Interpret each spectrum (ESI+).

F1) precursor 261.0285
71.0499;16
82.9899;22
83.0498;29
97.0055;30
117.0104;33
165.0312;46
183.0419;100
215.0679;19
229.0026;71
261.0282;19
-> Probably not a sample metabolite as such: calcium adduct ion, CaC8H13O7+. RT 40 s.

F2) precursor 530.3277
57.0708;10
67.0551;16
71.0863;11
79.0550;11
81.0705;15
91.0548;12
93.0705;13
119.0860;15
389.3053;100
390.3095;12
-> Low-mass fragments fit 119.0860 C9H11+, 93.0705 C7H9+, 91.0548 C7H7+, 81.0705 C6H9+, 79.0550 C6H7+, 71.0863 C5H11+, 67.0551 C5H7+, 57.0708 C4H9+. RT 92 s.

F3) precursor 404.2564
59.0613;23
71.0864;31 <C5H11+>
89.0603;41
129.0186;92 <C5H5O4+>
139.0029;21
155.0258;42 <C8H8ClO+>
157.0135;30
185.0812;35 <C9H13O4+>
261.0890;100 <C12H18ClO4+>
387.2316;26 <C21H36ClO4+ (loss of NH3)>
-> The ion is C21H39ClNO4+. A better scan would help confirm this. RT 97 s.

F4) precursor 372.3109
67.0551;52 <C5H7+>
69.0707;28 <C5H9+>
81.0706;83 <C6H9+>
95.0861;81 <C7H11+>
109.1017;50 <C8H13+>
121.1015;27 <C9H13+>
123.1171;25 <C9H15+>
245.2265;71 <C18H29+>
263.2371;100 <C18H31O+>
337.2741;46 <C21H37O3+ (loss of H2O + NH3)>
-> A weak lead: MG 18:2, C21H38O4, [M+NH4]+. RT 117 s.

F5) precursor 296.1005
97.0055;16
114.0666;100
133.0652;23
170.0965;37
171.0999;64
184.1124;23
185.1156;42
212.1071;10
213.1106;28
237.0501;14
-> Low-mass fragments fit 170.0965 C12H12N+, 114.0666 C4H8N3O+. RT 44 s.

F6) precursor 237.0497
58.0658;1
80.9484;1
96.9226;1
118.9872;11 <CH5NaO3P+>
128.0708;1
205.0236;2 <C5H11NaO5P+ (loss of CH4O)>
237.0499;100 <C6H15NaO6P+ precursor>
-> C6H15NaO6P+; most likely C6H15O6P as [M+Na]+. No structure assigned. RT 39 s.

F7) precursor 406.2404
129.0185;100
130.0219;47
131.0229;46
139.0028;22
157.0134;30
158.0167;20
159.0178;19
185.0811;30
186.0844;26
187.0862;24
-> No annotation. RT 79 s.

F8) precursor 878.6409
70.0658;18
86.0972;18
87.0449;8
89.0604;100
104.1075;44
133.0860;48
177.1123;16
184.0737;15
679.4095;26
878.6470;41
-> Low-mass fragments fit 104.1075 C5H14NO+, 89.0604 C4H9O2+, 87.0449 C4H7O2+, 86.0972 C5H12N+, 70.0658 C4H8N+. Often a marker: 104.1075 (choline), 89.0604 (polyethylene glycol unit), 70.0658 (proline immonium); isomers are possible. RT 92 s.

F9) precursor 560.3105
59.0613;18
86.0972;8 <C5H12N+>
104.1075;100 <C5H14NO+>
125.0827;4
241.1529;4
253.8239;4
331.2291;4
493.6690;4
501.2386;20 <C23H43KO7P+ (loss of C3H9N)>
560.3099;43 <C26H52KNO7P+ precursor>
-> Likely the lipid LPC 18:1 (C26H52NO7P, [M+K]+). RT 101 s.

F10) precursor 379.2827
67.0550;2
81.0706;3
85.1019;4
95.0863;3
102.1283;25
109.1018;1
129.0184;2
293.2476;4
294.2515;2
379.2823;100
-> Low-mass fragments fit 109.1018 C8H13+, 102.1283 C6H16N+, 95.0863 C7H11+, 85.1019 C6H13+, 81.0706 C6H9+, 67.0550 C5H7+. RT 156 s.

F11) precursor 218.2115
57.0707;1 <C4H9+>
70.0659;5 <C4H8N+>
71.0863;2 <C5H11+>
85.0290;2
88.0763;11 <C4H10NO+>
102.0555;2
102.0918;3 <C5H12NO+>
106.0867;7 <C4H12NO2+>
200.2010;6 <C12H26NO+ (loss of H2O)>
218.2114;100 <C12H28NO2+ precursor>
-> [M+H]+ of C12H27NO2; best candidate, uncertain: 2-[2-hydroxyethyl(octyl)amino]ethanol, CCCCCCCCN(CCO)CCO. RT 45 s.
Ranked candidates: 0.58 2-[2-hydroxyethyl(octyl)amino]ethanol, CCCCCCCCN(CCO)CCO as [M+H]+; 0.07 Dodecanoic acid, CCCCCCCCCCCC(=O)O as [M+NH4]+; 0.35 something else

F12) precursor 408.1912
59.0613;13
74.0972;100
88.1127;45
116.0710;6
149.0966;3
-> Tentative formulas, best first: C23H26N3O4+ (score 0.72, explains 85%). If right, neutral C23H25N3O4, [M+H]+. Under C23H26N3O4+: main product ions: 116.0710 C5H10NO2+, 88.1127 C5H14N+, 74.0972 C4H12N+, 59.0613 C2H7N2+. RT 45 s.

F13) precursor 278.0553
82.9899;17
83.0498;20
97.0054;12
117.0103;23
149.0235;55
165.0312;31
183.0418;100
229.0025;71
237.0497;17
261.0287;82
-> Best ion formula, uncertain: C6H18NO7P2+. RT 41 s.

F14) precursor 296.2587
67.0550;53 <C5H7+>
69.0706;44 <C5H9+>
71.0863;33 <C5H11+>
81.0706;70 <C6H9+>
93.0705;35 <C7H9+>
95.0861;57 <C7H11+>
109.1016;39 <C8H13+>
153.1277;36 <C10H17O+>
279.2318;100
296.2590;49 <C18H34NO2+ precursor>
-> The ion is C18H34NO2+. RT 68 s.

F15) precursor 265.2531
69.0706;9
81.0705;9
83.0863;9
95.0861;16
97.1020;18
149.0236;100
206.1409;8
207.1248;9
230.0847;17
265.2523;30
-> Low-mass fragments fit 97.1020 C7H13+, 95.0861 C7H11+, 83.0863 C6H11+, 81.0705 C6H9+, 69.0706 C5H9+. RT 146 s.

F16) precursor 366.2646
59.0612;15
60.0816;12 <C3H10N+>
74.0972;35 <C4H12N+>
85.0291;100 <C4H5O2+>
88.1127;41 <C5H14N+>
93.0705;8 <C7H9+>
107.0497;22 <C7H7O+>
131.0858;10 <C10H11+>
159.0806;29 <C11H11O+>
366.2643;79 <C21H36NO4+ precursor>
-> Best ion formula, uncertain: C21H36NO4+. RT 51 s.

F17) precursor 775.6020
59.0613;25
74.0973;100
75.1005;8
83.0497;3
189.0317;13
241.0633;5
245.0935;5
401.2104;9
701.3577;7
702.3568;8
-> Low-mass fragments fit 74.0973 C4H12N+, 59.0613 C2H7N2+. RT 125 s.

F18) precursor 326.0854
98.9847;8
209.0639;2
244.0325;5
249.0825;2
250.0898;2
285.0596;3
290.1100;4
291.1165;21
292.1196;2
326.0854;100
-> The ion is C18H14ClFN3+. A better scan would help confirm this. RT 52 s.

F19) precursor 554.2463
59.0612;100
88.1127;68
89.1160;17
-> Low-mass fragments fit 88.1127 C5H14N+, 59.0612 C2H7N2+. RT 56 s.

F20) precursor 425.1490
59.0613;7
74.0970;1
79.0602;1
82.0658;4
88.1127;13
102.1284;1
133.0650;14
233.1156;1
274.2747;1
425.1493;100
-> Tentative formulas, best first: C21H22ClN6O2+ (score 0.11, explains 86%). Low-mass fragments fit 102.1284 C6H16N+, 88.1127 C5H14N+, 82.0658 C5H8N+, 74.0970 C4H12N+, 59.0613 C2H7N2+. RT 55 s.

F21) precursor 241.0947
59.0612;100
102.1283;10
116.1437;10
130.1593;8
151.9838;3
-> Tentative formulas, best first: C7H18N2O5P+ (score 0.38, explains 62%). Low-mass fragments fit 102.1283 C6H16N+, 59.0612 C2H7N2+. RT 44 s.

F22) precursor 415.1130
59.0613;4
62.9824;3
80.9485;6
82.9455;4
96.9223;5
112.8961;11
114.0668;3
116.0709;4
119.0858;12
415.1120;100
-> Low-mass fragments fit 119.0858 C9H11+, 116.0709 C5H10NO2+, 114.0668 C4H8N3O+, 59.0613 C2H7N2+. RT 43 s.

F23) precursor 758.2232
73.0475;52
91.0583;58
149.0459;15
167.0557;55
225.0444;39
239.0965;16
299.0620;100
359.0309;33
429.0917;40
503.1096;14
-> Reads as siloxane background ion. RT 153 s.

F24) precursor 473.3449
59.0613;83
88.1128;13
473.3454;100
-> The ion is C24H50NaO7+. Another ion of the same compound would help confirm this. RT 95 s.

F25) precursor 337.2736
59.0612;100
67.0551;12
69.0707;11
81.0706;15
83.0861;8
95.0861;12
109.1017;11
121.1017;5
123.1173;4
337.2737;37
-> Best ion formula, uncertain: C21H37O3+. The call may need more than this one scan. Much of the strong signal is not assigned to this ion. RT 118 s.

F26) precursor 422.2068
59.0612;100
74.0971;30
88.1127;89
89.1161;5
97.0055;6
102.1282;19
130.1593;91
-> Tentative formulas, best first: C24H28N3O4+ (score 0.48, explains 77%). Low-mass fragments fit 130.1593 C8H20N+, 102.1282 C6H16N+, 88.1127 C5H14N+, 74.0971 C4H12N+, 59.0612 C2H7N2+. RT 45 s.

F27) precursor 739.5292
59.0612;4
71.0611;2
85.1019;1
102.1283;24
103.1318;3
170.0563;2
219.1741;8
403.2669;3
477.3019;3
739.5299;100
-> Low-mass fragments fit 170.0563 C6H8N3O3+, 102.1283 C6H16N+, 71.0611 C3H7N2+, 59.0612 C2H7N2+. RT 119 s.

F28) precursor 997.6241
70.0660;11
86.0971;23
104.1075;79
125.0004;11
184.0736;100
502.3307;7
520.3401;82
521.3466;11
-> Low-mass fragments fit 104.1075 C5H14NO+, 86.0971 C5H12N+, 70.0660 C4H8N+. Often a marker: 104.1075 (choline); isomers are possible. RT 80 s.

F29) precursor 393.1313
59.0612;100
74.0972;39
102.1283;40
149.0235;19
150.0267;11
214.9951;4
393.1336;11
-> Best ion formula, uncertain: C18H26KO7+. Another ion of the same compound would help confirm this. Much of the strong signal is not assigned to this ion. RT 45 s.

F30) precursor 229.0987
57.0708;25 <C4H9+>
59.0613;6
81.0705;4
95.0498;24
95.0863;11 <C7H11+>
106.0660;5
109.1016;6 <C8H13+>
173.0363;100 <C7H10O3P+ (loss of C4H8)>
186.0580;7
229.0978;12 <C11H18O3P+ precursor>
-> C11H18O3P+; most likely C11H17O3P as [M+H]+. No structure assigned. RT 72 s.
Ranked candidates for C11H17O3P [M+H]+: 0.10 (4-tert-butylphenoxy)-methylphosphinic acid, CC(C)(C)c1ccc(OP(C)(=O)O)cc1; 0.05 [butoxy(methyl)phosphoryl]oxybenzene, CCCCOP(C)(=O)Oc1ccccc1; 0.85 something else

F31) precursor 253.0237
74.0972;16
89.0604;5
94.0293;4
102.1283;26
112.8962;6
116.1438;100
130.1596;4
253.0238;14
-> The ion is C6H15KO6P+. Another ion of the same compound would help confirm this. Much of the strong signal is not assigned to this ion. RT 42 s.

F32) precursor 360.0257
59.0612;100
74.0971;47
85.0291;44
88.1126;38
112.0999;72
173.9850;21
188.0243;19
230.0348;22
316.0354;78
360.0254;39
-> Low-mass fragments fit 88.1126 C5H14N+, 85.0291 C4H5O2+, 74.0971 C4H12N+, 59.0612 C2H7N2+. RT 49 s.

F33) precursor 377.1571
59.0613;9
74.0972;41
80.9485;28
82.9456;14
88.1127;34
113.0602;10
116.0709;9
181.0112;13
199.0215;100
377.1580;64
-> The ion is C18H26NaO7+. Another ion of the same compound would help confirm this. RT 44 s.

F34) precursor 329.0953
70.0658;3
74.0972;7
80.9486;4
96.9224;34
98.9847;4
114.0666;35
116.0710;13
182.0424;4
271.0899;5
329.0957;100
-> Best ion formula, uncertain: C11H18N2NaO8+. Another ion of the same compound would help confirm this. RT 40 s.

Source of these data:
Organism: Homo sapiens
Preparation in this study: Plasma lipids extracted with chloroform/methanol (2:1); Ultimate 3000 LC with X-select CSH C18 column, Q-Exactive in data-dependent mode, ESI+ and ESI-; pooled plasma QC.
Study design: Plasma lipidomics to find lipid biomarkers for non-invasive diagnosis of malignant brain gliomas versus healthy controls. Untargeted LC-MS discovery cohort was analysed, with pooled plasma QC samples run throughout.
Extract: chloroform/methanol (2:1)
Material: plasma
Title: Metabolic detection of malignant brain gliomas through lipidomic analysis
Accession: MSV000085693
